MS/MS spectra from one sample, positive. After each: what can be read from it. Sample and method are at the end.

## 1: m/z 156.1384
72.0811 100.0 <C4H10N+>, 57.0704 17.3 <C4H9+>, 56.9653 7.1
Assignment: C9H18NO+; most likely C9H17NO as [M+H]+. No structure assigned. It comes off at 3.4 min.

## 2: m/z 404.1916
369.1578 4.9, 239.1497 14.4 <C10H23O6+>, 211.1689 5.9 <C13H23O2+>, 193.0499 18.0 <C10H9O4+>, 188.1041 4.6, 177.1123 11.2 <C8H17O4+>, 175.1480 30.3 <C13H19+>, 149.0231 5.5 <C8H5O3+>, 133.1010 22.3 <C10H13+>, 133.0860 46.3 <C6H13O3+>, 119.0859 13.3 <C9H11+>, 89.0597 100.0 <C4H9O2+>
Assignment: Ion formula probably C18H30NO9+. It comes off at 3.3 min.

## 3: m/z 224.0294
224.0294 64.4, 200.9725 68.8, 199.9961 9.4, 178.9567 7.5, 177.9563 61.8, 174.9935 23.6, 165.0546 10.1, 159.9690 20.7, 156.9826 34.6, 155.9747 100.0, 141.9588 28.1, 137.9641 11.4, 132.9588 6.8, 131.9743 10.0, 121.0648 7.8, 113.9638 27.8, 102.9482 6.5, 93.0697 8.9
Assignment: Reads as inorganic or metal-containing ion. It comes off at 1.5 min.

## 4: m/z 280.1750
245.1382 100.0 <C12H21O5+>, 204.0438 10.8, 187.0966 50.1 <C9H15O4+>, 169.0861 9.1 <C9H13O3+>, 156.0112 6.7, 147.0647 6.5 <C6H11O4+>, 129.0545 20.6 <C6H9O3+>, 124.0869 12.5, 113.0596 13.0 <C6H9O2+>, 111.0440 41.1 <C6H7O2+>, 101.0597 17.9 <C5H9O2+>, 90.9767 6.1, 55.0547 5.6 <C4H7+>
Assignment: [M+NH4]+ of C12H22O6; a weak lead is bis(2-hydroxypropyl) hexanedioate, CC(O)COC(=O)CCCCC(=O)OCC(C)O or something close to it. Class: Fatty Acyls. It comes off at 2.9 min.
Structure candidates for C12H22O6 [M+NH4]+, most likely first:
- bis(2-hydroxypropyl) hexanedioate, CC(O)COC(=O)CCCCC(=O)OCC(C)O (39%)
- bis(1-hydroxypropan-2-yl) hexanedioate, CC(CO)OC(=O)CCCCC(=O)OC(C)CO (7%)
- bis(3-hydroxypropyl) hexanedioate, O=C(CCCCC(=O)OCCCO)OCCCO (4%)
- something else (50%)

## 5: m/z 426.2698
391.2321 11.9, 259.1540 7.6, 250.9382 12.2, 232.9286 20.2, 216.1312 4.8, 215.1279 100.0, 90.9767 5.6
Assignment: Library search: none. Formula candidates: C19H40NO9+, score 0.26. Losses from the precursor: H2O + NH3 to 391.2321. It comes off at 3.9 min.

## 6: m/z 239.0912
221.0814 4.7 <C12H13O4+>, 164.0422 5.7, 163.0390 100.0 <C9H7O3+>, 149.0234 13.4 <C8H5O3+>, 89.0598 10.1 <C4H9O2+>, 59.0496 4.1 <C3H7O+>
Assignment: [M+H]+ of C12H14O5; a weak lead is 2-O-(3-hydroxypropyl) 1-O-methyl benzene-1,2-dicarboxylate, COC(=O)c1ccccc1C(=O)OCCCO or something close to it. Class: Benzene and substituted derivatives. It comes off at 3.5 min.
Structure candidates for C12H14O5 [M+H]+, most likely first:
- 2-O-(3-hydroxypropyl) 1-O-methyl benzene-1,2-dicarboxylate, COC(=O)c1ccccc1C(=O)OCCCO (60%)
- 2-O-(2-hydroxypropyl) 1-O-methyl benzene-1,2-dicarboxylate, COC(=O)c1ccccc1C(=O)OCC(C)O (14%)
- something else (26%)

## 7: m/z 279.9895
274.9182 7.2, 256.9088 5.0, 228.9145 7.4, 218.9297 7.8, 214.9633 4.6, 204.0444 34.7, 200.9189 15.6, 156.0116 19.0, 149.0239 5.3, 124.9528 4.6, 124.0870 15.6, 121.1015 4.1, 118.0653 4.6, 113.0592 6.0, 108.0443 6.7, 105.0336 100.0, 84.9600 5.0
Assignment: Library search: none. No formula scored well. It comes off at 1.5 min.

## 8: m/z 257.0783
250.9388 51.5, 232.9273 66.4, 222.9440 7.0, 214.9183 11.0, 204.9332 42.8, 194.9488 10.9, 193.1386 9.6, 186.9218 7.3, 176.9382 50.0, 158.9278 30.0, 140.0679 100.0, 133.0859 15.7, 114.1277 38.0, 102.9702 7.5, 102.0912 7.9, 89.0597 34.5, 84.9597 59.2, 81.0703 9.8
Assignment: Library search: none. No formula scored well. Low-mass fragments fit 133.0859 C6H13O3+, 102.0912 C5H12NO+, 89.0597 C4H9O2+, 81.0703 C6H9+. Possible markers: 133.0859 (polyethylene glycol unit), 89.0597 (polyethylene glycol unit). It comes off at 3.1 min.

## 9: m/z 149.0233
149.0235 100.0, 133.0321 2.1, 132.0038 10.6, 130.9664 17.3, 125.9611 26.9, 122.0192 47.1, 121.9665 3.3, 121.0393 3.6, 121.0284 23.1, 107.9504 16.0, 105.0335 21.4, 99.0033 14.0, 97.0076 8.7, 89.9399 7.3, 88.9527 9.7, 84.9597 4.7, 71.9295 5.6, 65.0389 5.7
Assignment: Ion formula probably C8H5O3+. The call may need more than this one scan. It comes off at 1.5 min.

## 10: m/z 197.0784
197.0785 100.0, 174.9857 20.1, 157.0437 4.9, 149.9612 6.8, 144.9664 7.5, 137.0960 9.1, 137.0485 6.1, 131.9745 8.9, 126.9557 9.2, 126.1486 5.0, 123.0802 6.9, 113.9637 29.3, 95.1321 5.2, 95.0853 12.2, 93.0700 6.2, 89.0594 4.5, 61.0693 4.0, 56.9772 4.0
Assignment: Composition C8H14NaO4+; not identified further. This ion alone may not settle the call. It comes off at 3.4 min.

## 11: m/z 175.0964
161.0812 31.3 <C7H13O4+>, 143.0703 28.3 <C7H11O3+>, 132.0367 8.5, 130.0396 7.0, 129.0546 63.5 <C6H9O3+>, 125.0025 20.0, 115.0754 100.0 <C6H11O2+ (piece *CCCCC(=O)OC)>, 111.0441 83.5 <C6H7O2+>, 97.0648 12.5 <C6H9O+>, 92.9496 12.9, 87.0443 12.7 <C4H7O2+ (piece *CCC(=O)OC)>, 83.0492 21.0 <C5H7O+>, 73.0652 19.1 <C4H9O+>, 72.0811 4.1, 55.0548 20.3 <C4H7+>
Assignment: Likely Dimethyl adipate, COC(=O)CCCCC(=O)OC (C8H14O4, [M+H]+). Class: Fatty Acyls. It comes off at 3.4 min.
Structure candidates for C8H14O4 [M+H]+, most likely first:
- Dimethyl adipate, COC(=O)CCCCC(=O)OC (76%)
- something else (24%)

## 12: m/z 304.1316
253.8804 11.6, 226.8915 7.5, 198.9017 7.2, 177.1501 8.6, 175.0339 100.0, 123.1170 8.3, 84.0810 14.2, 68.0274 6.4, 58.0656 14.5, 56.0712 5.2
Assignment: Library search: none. No formula scored well. Low-mass fragments fit 123.1170 C9H15+, 84.0810 C5H10N+, 58.0656 C3H8N+. It comes off at 1.2 min.

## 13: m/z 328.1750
265.1058 50.8, 207.0648 17.4, 149.0234 100.0 <C8H5O3+>, 125.0964 8.0 <C8H13O+>, 90.9586 6.5, 89.0598 8.5 <C4H9O2+>, 76.0237 5.8, 59.0496 9.0 <C3H7O+>, 58.0290 5.4 <C2H4NO+>
Assignment: Ion formula probably C16H26NO6+. It comes off at 3.3 min.

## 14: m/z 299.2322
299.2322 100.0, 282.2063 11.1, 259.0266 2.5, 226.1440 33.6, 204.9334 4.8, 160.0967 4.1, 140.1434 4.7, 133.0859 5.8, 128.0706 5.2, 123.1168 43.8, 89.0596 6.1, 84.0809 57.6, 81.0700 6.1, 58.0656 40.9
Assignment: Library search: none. No formula scored well. Losses from the precursor: NH3 to 282.2063. Low-mass fragments fit 160.0967 C7H14NO3+, 140.1434 C9H18N+, 133.0859 C6H13O3+, 128.0706 C6H10NO2+, 123.1168 C9H15+, 89.0596 C4H9O2+, 84.0809 C5H10N+, 81.0700 C6H9+, 58.0656 C3H8N+. Possible markers: 84.0809 (lysine or pipecolate immonium). It comes off at 2.2 min.

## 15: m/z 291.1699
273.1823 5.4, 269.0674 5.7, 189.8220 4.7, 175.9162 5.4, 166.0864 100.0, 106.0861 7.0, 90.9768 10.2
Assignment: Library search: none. Formula candidates: C16H23N2O3+, score 0.29. Low-mass fragments fit 106.0861 C4H12NO2+. It comes off at 3.8 min.
